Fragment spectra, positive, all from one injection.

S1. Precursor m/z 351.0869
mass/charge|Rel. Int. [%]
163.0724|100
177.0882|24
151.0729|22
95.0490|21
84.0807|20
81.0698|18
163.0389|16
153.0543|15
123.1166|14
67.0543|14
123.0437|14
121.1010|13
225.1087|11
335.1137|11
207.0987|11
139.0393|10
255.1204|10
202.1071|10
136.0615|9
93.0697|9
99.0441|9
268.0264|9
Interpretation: By mass alone: 123.1166 C9H15+, 84.0807 C5H10N+, 81.0698 C6H9+. Commonly read as 84.0807 (lysine or pipecolate immonium), though other structures fit. RT = 3.1 min

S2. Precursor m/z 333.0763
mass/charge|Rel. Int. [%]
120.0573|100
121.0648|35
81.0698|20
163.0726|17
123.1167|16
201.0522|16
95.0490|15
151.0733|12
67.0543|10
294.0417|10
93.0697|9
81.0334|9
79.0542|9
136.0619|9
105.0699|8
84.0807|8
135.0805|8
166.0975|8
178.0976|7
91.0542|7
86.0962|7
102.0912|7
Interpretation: Tentative composition C20H13O5+. The call may need more than this one scan. RT = 3.1 min

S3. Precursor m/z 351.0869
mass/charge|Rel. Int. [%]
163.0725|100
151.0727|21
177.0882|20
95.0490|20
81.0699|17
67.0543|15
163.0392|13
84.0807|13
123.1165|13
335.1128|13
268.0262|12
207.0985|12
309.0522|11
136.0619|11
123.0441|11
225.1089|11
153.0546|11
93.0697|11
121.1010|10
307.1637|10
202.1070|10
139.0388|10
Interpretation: By mass alone: 84.0807 C5H10N+, 81.0699 C6H9+, 67.0543 C5H7+. RT = 3.1 min

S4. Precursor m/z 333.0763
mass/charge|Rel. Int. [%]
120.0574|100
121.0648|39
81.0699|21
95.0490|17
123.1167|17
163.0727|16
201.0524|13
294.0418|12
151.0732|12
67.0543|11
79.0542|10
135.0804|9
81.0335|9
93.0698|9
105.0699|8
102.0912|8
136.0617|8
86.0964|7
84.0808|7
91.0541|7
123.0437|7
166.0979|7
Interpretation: Tentative composition C20H13O5+. The call may need more than this one scan. RT = 3.1 min

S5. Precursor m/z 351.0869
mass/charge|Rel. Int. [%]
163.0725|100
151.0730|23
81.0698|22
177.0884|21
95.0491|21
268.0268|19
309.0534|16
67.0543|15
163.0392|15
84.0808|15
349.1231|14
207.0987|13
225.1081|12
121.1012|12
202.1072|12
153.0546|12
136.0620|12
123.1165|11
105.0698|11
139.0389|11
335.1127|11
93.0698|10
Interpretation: By mass alone: 84.0808 C5H10N+, 81.0698 C6H9+, 67.0543 C5H7+. RT = 3.1 min

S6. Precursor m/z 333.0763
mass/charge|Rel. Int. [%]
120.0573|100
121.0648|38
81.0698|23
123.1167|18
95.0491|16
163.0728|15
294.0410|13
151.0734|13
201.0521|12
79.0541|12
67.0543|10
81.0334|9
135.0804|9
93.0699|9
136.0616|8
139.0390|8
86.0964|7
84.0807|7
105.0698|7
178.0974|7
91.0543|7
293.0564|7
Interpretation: Tentative composition C20H13O5+. The call may need more than this one scan. RT = 3.1 min

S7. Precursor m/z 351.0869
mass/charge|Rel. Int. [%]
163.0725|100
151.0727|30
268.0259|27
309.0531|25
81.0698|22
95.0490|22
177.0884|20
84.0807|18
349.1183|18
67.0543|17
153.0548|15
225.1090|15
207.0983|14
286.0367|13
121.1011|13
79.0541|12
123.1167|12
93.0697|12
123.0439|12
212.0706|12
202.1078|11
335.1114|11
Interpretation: By mass alone: 84.0807 C5H10N+, 81.0698 C6H9+, 67.0543 C5H7+. Commonly read as 84.0807 (lysine or pipecolate immonium), though other structures fit. RT = 3.1 min

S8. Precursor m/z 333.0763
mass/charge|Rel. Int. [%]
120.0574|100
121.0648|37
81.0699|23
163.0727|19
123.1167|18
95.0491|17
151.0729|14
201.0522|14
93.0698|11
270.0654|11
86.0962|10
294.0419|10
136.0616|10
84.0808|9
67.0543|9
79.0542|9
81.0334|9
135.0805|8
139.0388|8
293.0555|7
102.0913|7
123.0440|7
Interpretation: By mass alone: 123.1167 C9H15+, 93.0698 C7H9+, 81.0699 C6H9+. RT = 3.1 min

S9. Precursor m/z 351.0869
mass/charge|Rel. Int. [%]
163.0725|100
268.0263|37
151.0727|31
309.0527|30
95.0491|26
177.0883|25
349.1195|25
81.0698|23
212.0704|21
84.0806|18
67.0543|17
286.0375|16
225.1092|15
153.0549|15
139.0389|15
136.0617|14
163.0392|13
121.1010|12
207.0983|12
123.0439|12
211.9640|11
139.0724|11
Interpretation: By mass alone: 84.0806 C5H10N+, 81.0698 C6H9+, 67.0543 C5H7+. Commonly read as 84.0806 (lysine or pipecolate immonium), though other structures fit. RT = 3.1 min

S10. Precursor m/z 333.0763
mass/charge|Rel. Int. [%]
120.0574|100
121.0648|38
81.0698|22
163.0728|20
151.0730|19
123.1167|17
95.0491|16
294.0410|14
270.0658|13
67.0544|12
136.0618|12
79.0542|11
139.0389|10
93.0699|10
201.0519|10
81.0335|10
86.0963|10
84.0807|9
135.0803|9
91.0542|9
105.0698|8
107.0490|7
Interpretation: Tentative composition C20H13O5+. The call may need more than this one scan. RT = 3.1 min

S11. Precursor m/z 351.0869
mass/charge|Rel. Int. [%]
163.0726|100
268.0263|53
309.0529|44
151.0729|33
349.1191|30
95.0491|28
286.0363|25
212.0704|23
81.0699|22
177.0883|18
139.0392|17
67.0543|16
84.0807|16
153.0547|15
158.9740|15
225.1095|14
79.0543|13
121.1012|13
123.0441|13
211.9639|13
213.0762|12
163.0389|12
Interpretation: By mass alone: 139.0392 C7H7O3+, 81.0699 C6H9+, 67.0543 C5H7+. RT = 3.1 min

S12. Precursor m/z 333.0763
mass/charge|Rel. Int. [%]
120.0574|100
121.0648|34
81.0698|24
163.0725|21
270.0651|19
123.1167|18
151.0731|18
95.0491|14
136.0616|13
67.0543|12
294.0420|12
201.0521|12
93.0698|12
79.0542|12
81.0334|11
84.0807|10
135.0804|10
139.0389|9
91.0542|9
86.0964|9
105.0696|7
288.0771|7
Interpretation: By mass alone: 123.1167 C9H15+, 81.0698 C6H9+, 67.0543 C5H7+. RT = 3.1 min

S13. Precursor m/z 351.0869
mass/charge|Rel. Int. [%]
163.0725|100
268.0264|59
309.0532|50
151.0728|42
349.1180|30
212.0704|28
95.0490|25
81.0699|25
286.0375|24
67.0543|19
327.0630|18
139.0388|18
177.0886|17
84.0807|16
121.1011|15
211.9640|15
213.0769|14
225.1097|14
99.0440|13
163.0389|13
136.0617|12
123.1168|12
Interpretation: By mass alone: 84.0807 C5H10N+, 81.0699 C6H9+, 67.0543 C5H7+. Commonly read as 84.0807 (lysine or pipecolate immonium), though other structures fit. RT = 3.1 min

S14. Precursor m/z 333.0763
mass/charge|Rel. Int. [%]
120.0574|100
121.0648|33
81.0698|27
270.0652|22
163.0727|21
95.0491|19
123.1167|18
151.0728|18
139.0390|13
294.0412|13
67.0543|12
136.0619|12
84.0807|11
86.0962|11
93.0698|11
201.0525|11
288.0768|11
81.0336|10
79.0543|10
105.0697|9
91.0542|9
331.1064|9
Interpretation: By mass alone: 123.1167 C9H15+, 121.0648 C8H9O+, 81.0698 C6H9+. RT = 3.1 min

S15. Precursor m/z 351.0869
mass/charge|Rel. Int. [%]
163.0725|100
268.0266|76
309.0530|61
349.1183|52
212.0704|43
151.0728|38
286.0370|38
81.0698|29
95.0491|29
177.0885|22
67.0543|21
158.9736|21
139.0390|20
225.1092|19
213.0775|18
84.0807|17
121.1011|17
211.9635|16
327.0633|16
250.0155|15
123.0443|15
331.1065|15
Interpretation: By mass alone: 139.0390 C7H7O3+, 81.0698 C6H9+, 67.0543 C5H7+. RT = 3.1 min

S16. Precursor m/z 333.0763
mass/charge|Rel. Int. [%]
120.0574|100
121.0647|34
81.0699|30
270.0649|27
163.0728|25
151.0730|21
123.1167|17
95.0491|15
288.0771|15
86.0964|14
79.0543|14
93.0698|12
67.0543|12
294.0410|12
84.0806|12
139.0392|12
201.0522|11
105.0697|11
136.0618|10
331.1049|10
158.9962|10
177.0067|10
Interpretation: By mass alone: 123.1167 C9H15+, 86.0964 C5H12N+, 81.0699 C6H9+. RT = 3.1 min

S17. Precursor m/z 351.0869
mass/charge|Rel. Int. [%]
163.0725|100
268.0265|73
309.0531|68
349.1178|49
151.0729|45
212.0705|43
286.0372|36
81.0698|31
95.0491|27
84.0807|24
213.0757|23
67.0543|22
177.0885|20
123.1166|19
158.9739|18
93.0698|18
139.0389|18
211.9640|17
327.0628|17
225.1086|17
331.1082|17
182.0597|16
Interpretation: By mass alone: 84.0807 C5H10N+, 81.0698 C6H9+, 67.0543 C5H7+. Commonly read as 84.0807 (lysine or pipecolate immonium), though other structures fit. RT = 3.1 min

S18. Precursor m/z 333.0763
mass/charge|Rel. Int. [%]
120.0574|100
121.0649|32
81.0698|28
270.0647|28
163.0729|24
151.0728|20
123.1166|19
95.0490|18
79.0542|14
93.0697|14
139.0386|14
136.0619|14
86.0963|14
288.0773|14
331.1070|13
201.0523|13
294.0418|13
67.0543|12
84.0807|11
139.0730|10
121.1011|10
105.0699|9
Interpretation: By mass alone: 123.1166 C9H15+, 121.0649 C8H9O+, 81.0698 C6H9+. RT = 3.1 min

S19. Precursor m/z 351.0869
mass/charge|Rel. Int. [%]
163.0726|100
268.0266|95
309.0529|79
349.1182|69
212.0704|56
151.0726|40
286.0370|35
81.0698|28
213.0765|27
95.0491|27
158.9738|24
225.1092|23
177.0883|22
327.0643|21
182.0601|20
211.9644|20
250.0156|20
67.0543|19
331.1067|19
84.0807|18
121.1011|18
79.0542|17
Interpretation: By mass alone: 84.0807 C5H10N+, 81.0698 C6H9+, 67.0543 C5H7+. Commonly read as 84.0807 (lysine or pipecolate immonium), though other structures fit. RT = 3.1 min

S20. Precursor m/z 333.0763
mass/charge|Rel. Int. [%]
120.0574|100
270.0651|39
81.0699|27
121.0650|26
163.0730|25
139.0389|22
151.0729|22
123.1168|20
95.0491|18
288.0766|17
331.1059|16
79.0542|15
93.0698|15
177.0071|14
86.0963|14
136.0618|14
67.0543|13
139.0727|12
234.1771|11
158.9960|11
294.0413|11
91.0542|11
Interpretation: By mass alone: 123.1168 C9H15+, 121.0650 C8H9O+, 81.0699 C6H9+. RT = 3.1 min

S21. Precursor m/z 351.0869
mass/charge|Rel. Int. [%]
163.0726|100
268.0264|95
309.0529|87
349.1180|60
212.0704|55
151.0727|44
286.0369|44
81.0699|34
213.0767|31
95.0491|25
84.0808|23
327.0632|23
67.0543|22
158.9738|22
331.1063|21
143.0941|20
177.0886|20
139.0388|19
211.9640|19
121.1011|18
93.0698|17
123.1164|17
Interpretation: By mass alone: 84.0808 C5H10N+, 81.0699 C6H9+, 67.0543 C5H7+. Commonly read as 84.0808 (lysine or pipecolate immonium), though other structures fit. RT = 3.1 min

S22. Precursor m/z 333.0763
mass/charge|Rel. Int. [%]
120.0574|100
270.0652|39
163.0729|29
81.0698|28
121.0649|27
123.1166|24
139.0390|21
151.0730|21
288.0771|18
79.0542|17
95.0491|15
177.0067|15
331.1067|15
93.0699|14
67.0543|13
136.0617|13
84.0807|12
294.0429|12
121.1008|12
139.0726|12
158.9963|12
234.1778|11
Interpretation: By mass alone: 123.1166 C9H15+, 121.0649 C8H9O+, 81.0698 C6H9+. RT = 3.1 min

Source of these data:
Mass spectrometer: Q Exactive
Preparation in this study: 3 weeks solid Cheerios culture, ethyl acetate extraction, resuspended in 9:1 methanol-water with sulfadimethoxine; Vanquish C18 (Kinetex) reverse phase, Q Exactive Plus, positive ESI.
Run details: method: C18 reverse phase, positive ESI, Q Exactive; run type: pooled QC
Study: Chemical and Genetic Fungal Diversity
Keywords: LCMS, ALTERNARIA
Repository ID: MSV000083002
